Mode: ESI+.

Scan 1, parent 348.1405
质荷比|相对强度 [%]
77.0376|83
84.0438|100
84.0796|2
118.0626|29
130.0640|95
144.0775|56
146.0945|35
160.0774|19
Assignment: Small ions: 84.0438 C4H6NO+. Tentative formulas, best first: C16H23NNaO6+ (score 0.09, explains 89%); C19H20F2NO3+ (score 0.08, explains 97%). Observed at 2.8 min.

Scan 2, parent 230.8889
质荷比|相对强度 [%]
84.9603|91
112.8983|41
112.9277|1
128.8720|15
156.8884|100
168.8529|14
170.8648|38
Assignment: Reads as inorganic or metal-containing ion. Observed at 2.8 min.

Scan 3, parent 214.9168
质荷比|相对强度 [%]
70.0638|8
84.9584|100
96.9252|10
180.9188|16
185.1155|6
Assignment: Reads as inorganic or metal-containing ion. Observed at 3.0 min.

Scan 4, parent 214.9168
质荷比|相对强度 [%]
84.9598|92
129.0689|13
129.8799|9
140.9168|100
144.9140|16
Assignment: Ion formula probably C3H2Cl2N2O3P+. Observed at 3.0 min.

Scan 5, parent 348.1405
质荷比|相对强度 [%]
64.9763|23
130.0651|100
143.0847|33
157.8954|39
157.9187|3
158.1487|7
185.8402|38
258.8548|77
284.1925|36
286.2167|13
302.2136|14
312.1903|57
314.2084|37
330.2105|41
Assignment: Small ions: 143.0847 C11H11+, 130.0651 C9H8N+. Observed at 2.7 min.

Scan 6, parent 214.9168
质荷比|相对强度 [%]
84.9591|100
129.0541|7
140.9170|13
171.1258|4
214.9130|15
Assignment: Reads as inorganic or metal-containing ion. Observed at 2.8 min.

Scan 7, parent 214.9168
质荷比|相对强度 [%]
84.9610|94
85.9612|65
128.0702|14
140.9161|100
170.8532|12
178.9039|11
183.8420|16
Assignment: Reads as inorganic or metal-containing ion. Observed at 2.8 min.

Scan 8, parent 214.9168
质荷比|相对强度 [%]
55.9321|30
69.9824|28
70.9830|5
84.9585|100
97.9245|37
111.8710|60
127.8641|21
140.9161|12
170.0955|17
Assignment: Reads as inorganic or metal-containing ion. Observed at 2.8 min.

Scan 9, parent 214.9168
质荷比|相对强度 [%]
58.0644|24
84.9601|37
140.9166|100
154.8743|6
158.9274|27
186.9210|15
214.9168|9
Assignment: Reads as inorganic or metal-containing ion. Observed at 2.8 min.

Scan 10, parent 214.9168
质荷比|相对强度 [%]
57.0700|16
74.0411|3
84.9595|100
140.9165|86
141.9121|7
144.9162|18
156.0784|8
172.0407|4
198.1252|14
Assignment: Reads as inorganic or metal-containing ion. Observed at 2.7 min.

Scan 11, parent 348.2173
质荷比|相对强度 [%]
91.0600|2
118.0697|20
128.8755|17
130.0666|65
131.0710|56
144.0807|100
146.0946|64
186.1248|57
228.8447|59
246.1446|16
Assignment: Small ions: 144.0807 C10H10N+, 131.0710 C6H11O3+. Observed at 2.7 min.

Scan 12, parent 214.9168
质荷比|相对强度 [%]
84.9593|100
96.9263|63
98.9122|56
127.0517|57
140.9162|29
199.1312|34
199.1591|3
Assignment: Reads as inorganic or metal-containing ion. Observed at 2.8 min.

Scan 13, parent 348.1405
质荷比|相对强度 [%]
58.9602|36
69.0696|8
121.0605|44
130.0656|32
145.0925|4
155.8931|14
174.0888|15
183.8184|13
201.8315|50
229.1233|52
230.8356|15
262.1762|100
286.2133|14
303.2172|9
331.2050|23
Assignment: Small ions: 130.0656 C9H8N+, 69.0696 C5H9+. Observed at 2.8 min.

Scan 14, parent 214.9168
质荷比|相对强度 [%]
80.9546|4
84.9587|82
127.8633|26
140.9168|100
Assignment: Ion formula probably C3H2Cl2N2O3P+. Observed at 2.8 min.

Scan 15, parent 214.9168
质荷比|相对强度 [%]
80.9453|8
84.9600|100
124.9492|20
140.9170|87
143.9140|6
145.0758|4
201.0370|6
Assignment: Ion formula probably C3H2Cl2N2O3P+. A better scan would help confirm this. Observed at 2.8 min.

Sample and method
Organisms in the study include: Tolypocladium inflatum, Tolypocladium geodes, Tolypocladium cylindrosporum, Tolypocladium tundrense
Mass spectrometer: 6545 Q-TOF LC/MS
Preparation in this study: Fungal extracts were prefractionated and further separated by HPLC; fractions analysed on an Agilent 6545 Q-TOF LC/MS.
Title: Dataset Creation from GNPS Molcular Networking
